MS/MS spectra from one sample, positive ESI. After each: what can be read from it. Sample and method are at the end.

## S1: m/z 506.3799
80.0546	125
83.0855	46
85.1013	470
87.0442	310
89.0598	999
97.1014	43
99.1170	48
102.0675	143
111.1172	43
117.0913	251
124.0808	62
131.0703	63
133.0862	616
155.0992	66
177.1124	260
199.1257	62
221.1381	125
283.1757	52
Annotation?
Tentative formulas, best first: C25H52N3O7+ 0.09.

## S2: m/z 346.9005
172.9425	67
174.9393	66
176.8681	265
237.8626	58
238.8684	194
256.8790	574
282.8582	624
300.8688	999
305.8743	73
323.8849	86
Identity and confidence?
Likely inorganic or metal-containing ion.

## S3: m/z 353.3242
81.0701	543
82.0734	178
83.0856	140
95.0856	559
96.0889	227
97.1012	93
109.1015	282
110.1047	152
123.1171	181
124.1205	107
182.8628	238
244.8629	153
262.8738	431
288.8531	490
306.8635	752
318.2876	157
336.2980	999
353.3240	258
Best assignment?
Best ion formula, uncertain: C22H42NO2+. What was isolated is the M+1 isotope of that ion.

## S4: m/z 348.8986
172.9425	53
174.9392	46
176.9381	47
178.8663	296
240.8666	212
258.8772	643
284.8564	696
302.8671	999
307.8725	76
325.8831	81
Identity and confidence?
Likely inorganic or metal-containing ion.

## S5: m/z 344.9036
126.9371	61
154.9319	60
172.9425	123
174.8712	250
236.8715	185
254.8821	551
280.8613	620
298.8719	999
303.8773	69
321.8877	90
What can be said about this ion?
Likely inorganic or metal-containing ion.

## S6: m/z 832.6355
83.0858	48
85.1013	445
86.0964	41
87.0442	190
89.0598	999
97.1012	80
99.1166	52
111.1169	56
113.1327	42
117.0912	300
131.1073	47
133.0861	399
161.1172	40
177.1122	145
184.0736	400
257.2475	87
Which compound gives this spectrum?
Not annotated.

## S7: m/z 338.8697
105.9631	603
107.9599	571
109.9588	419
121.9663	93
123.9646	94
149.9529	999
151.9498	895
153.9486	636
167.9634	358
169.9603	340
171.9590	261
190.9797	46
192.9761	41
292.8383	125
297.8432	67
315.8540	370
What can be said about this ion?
Likely inorganic or metal-containing ion.

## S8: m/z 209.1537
79.0544	182	C6H7+
81.0700	734	C6H9+
84.9597	134
93.0699	251	C7H9+
95.0856	699	C7H11+
97.0649	150	C6H9O+
107.0856	281	C8H11+
109.1012	140	C8H13+
114.0915	150
121.1014	124	C9H13+
123.9738	999
131.0859	232	C10H11+
149.1327	169	C11H17+
167.9635	451
173.1326	433	C13H17+
185.9741	279
191.1432	156	C13H19O+
209.1539	589	C13H21O2+ (precursor)
Annotation?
Ion formula C13H21O2+; adduct and structure open.

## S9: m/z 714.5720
83.0856	69	C6H11+
85.1013	621	C6H13+
87.0440	169	C4H7O2+
89.0598	999
97.1013	185	C7H13+
99.1169	92	C7H15+
111.1169	119	C8H15+
113.1326	61	C8H17+
117.0912	326	C6H13O2+
125.1326	50	C9H17+
131.1070	96	C7H15O2+
133.0862	225
175.1331	60	C9H19O3+
177.1120	68
213.2209	131	C14H29O+
221.1387	86
257.2484	138	C16H33O2+
301.2742	247	C18H37O3+
Annotation?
Tentatively CCCCCCCCCCCCCCCCCOCCOCCOCCOCCOCCOCCOCCOCCOCCOCCO or a related isomer (C37H76O11, [M+NH4]+). Class: Organooxygen compounds.

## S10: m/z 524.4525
85.1013	234	C6H13+
87.0441	79	C4H7O2+
89.0597	999
97.1012	56	C7H13+
117.0911	43	C6H13O2+
131.1070	212	C7H15O2+
257.2476	188	C16H33O2+
285.2784	43	C18H37O2+
315.2892	157
Identity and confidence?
Tentatively CCCCCCCCCCCCOCC(C)OCC(C)OCC(C)OCC(C)OCCOCCO or a related isomer (C28H58O7, [M+NH4]+). Class: Organooxygen compounds.

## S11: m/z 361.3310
85.1013	999	C6H13+
89.0596	107
97.1011	60	C7H13+
117.0914	64	C6H13O2+
141.9211	171
143.9191	86
159.9312	113
160.9292	70
227.2359	60
235.7810	52
330.2101	59
Best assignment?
Ion C21H45O4+, likely [M+H]+ of C21H44O4; structure open. This scan alone may not settle the call.

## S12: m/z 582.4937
85.1013	226	C6H13+
87.0441	87	C4H7O2+
89.0598	999
97.1013	51	C7H13+
111.1172	41	C8H15+
117.0912	49	C6H13O2+
131.1070	189	C7H15O2+
257.2475	163	C16H33O2+
315.2887	121	C19H39O3+
Annotation?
Tentatively CCCCCCCCCCCCCCOCC(C)OCC(C)OCC(C)OCCOCCOCCOCCO or a related isomer (C31H64O8, [M+NH4]+). Class: Organooxygen compounds.

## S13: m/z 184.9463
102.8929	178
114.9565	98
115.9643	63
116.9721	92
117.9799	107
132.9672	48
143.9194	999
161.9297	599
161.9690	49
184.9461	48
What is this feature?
Likely inorganic or metal-containing ion.

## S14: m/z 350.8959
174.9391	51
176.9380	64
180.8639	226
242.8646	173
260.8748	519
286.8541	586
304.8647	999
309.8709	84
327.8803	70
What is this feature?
Likely inorganic or metal-containing ion.

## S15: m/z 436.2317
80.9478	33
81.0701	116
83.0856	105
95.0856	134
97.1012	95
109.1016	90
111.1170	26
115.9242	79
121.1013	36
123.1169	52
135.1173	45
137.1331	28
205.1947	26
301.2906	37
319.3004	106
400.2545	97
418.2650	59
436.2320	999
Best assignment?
Mass differences fit HCl to 400.2545.

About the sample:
Instrument: Q Exactive
Study design: Sponge extracts were analyzed by LC-MS in positive mode to look for halogenated metabolites. Samples were run without metal infusion and with post-column infusion of calcium, vanadium and magnesium or of iron, copper and zinc to detect metal adducts.
Preparation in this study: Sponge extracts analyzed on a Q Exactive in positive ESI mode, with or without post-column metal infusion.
Material: sponge extract
Method: positive mode, Fe/Cu/Zn infusion
Data set: 06102022 QE pos-mode
Keywords: sponge, metal, halogen
Accession: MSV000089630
